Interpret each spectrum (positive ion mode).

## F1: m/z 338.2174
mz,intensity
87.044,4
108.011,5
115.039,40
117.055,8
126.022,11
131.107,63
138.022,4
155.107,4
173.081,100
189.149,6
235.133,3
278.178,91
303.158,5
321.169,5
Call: Ion C15H32NO7+, likely [M+NH4]+ of C15H28O7; structure open. Estimated probability 0.89. Retention 7.8 min.
Peak formulas, by exact mass: m/z 115.039 C5H7O3+ | m/z 117.055 C5H9O3+ | m/z 131.107 C7H15O2+ | m/z 173.081 C8H13O4+ (loss of C7H19NO3) | m/z 189.149 C10H21O3+ (loss of C5H11NO4)

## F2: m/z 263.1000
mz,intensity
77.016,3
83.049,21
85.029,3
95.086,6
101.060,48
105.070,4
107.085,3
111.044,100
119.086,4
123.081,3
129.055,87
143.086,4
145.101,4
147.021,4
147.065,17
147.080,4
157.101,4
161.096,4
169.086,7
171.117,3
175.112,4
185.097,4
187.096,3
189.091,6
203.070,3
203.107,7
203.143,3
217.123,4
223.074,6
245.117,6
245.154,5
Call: Low-mass fragments fit 169.086 C9H13O3+, 147.065 C6H11O4+, 129.055 C6H9O3+, 111.044 C6H7O2+, 101.060 C5H9O2+, 95.086 C7H11+, 83.049 C5H7O+. Retention 7.6 min.

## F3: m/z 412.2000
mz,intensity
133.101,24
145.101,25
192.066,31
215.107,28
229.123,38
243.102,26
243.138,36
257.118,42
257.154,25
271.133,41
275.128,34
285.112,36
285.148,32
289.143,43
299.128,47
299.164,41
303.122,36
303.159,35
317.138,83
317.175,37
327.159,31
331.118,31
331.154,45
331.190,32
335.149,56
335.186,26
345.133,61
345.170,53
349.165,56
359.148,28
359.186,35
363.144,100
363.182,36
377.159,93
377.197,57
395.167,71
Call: Low-mass fragments fit 145.101 C11H13+, 133.101 C10H13+. Retention 7.4 min.

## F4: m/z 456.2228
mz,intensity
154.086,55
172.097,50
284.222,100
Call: Tentative composition C22H34NO9+. Estimated probability 0.65. Retention 7.5 min.
Peak formulas, by exact mass: m/z 154.086 C8H12NO2+ | m/z 172.097 C8H14NO3+ | m/z 284.222 C16H30NO3+ (loss of C6H4O6)
Structure candidates for C22H33NO9 [M+H]+, most likely first: CC(=O)OC(C)C(O)(C(=O)OCC1=CC[N+]2([O-])CCC(OC(=O)C=C(C)C)C12)C(C)(C)O 0.16 | other 0.84

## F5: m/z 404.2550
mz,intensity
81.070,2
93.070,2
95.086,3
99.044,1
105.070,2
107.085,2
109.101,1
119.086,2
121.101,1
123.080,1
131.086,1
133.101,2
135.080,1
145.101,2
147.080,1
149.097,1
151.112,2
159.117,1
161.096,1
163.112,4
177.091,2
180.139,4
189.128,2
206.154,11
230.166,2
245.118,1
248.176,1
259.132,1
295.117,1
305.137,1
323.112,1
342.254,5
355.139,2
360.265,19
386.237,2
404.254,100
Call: Ion C22H34N3O4+, likely [M+H]+ of C22H33N3O4; structure open. Estimated probability 0.84. Retention 7.7 min.
Peak formulas, by exact mass: m/z 81.070 C6H9+ | m/z 93.070 C7H9+ | m/z 95.086 C7H11+ | m/z 99.044 C5H7O2+ | m/z 105.070 C8H9+ | m/z 107.085 C8H11+ | m/z 109.101 C8H13+ | m/z 119.086 C9H11+ | m/z 121.101 C9H13+ | m/z 123.080 C8H11O+ | m/z 131.086 C10H11+ | m/z 133.101 C10H13+ | m/z 135.080 C9H11O+ | m/z 145.101 C11H13+ | m/z 147.080 C10H11O+ | m/z 149.097 C10H13O+ | m/z 151.112 C10H15O+ | m/z 159.117 C12H15+ | m/z 161.096 C11H13O+ | m/z 163.112 C11H15O+ | m/z 177.091 C11H13O2+ | m/z 180.139 C11H18NO+ | m/z 189.128 C13H17O+ | m/z 206.154 C13H20NO+ (loss of C9H14N2O3) | m/z 230.166 C14H20N3+ (loss of C8H14O4) | m/z 245.118 C15H17O3+ (loss of C7H17N3O) | m/z 248.176 C14H22N3O+ (loss of C8H12O3) | m/z 259.132 C16H19O3+ (loss of C6H15N3O) | m/z 342.254 C21H32N3O+ (loss of CH2O3) | m/z 360.265 C21H34N3O2+ (loss of CO2) | m/z 404.254 C22H34N3O4+ (precursor)

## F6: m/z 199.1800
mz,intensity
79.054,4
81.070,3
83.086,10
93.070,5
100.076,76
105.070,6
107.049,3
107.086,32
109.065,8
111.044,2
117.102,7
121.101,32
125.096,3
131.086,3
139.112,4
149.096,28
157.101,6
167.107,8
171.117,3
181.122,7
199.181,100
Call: Ion C11H23N2O+, likely [M+H]+ of C11H22N2O; structure open. Estimated probability 0.87. Retention 7.6 min.
Peak formulas, by exact mass: m/z 79.054 C6H7+ (loss of C5H16N2O) | m/z 81.070 C6H9+ (loss of C5H14N2O) | m/z 83.086 C6H11+ (loss of C5H12N2O) | m/z 93.070 C7H9+ (loss of C4H14N2O) | m/z 100.076 C5H10NO+ (loss of C6H13N) | m/z 105.070 C8H9+ (loss of C3H14N2O) | m/z 107.086 C8H11+ (loss of C3H12N2O) | m/z 109.065 C7H9O+ (loss of C4H14N2) | m/z 117.102 C5H13N2O+ (loss of C6H10) | m/z 121.101 C9H13+ (loss of C2H10N2O) | m/z 139.112 C9H15O+ (loss of C2H8N2) | m/z 199.181 C11H23N2O+ (precursor)

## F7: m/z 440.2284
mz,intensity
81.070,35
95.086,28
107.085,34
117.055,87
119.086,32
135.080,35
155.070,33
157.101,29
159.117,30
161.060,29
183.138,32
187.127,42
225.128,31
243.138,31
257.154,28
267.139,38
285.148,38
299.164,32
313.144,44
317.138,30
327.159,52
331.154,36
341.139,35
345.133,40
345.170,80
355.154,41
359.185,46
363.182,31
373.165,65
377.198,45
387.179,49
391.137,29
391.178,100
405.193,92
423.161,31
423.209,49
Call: Ion C22H34NO8+, likely [M+NH4]+ of C22H30O8; structure open. Estimated probability 0.95. Retention 7.7 min.
Peak formulas, by exact mass: m/z 81.070 C6H9+ | m/z 95.086 C7H11+ | m/z 107.085 C8H11+ | m/z 117.055 C5H9O3+ | m/z 119.086 C9H11+ | m/z 135.080 C9H11O+ | m/z 155.070 C8H11O3+ | m/z 157.101 C12H13+ | m/z 159.117 C12H15+ | m/z 161.060 C10H9O2+ | m/z 183.138 C11H19O2+ | m/z 225.128 C16H17O+ | m/z 243.138 C16H19O2+ (loss of C6H15NO6) | m/z 257.154 C17H21O2+ (loss of C5H13NO6) | m/z 299.164 C19H23O3+ (loss of C3H11NO5) | m/z 313.144 C19H21O4+ (loss of C3H13NO4) | m/z 327.159 C20H23O4+ (loss of C2H11NO4) | m/z 331.154 C19H23O5+ (loss of C3H11NO3) | m/z 341.139 C20H21O5+ (loss of C2H13NO3) | m/z 345.133 C19H21O6+ (loss of C3H13NO2) | m/z 345.170 C20H25O5+ (loss of C2H9NO3) | m/z 355.154 C21H23O5+ (loss of CH11NO3) | m/z 359.185 C21H27O5+ (loss of CH7NO3) | m/z 373.165 C21H25O6+ (loss of CH9NO2) | m/z 387.179 C22H27O6+ (loss of 2 H2O + NH3)

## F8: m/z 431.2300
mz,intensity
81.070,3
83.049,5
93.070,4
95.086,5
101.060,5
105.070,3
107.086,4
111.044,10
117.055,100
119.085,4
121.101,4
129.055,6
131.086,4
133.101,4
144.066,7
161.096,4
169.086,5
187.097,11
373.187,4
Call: Low-mass fragments fit 144.066 C6H10NO3+, 129.055 C6H9O3+, 117.055 C5H9O3+, 111.044 C6H7O2+. Ranked ion formulas (unconfirmed): C22H31N4O5+ (100% of fragment height). Retention 7.4 min.

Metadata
Source given for the study: environmental samples
Mass spectrometer: Q Exactive
Setting: coral reef, Moorea
Material: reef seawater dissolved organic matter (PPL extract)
Extract: solid-phase extraction (PPL)
Project: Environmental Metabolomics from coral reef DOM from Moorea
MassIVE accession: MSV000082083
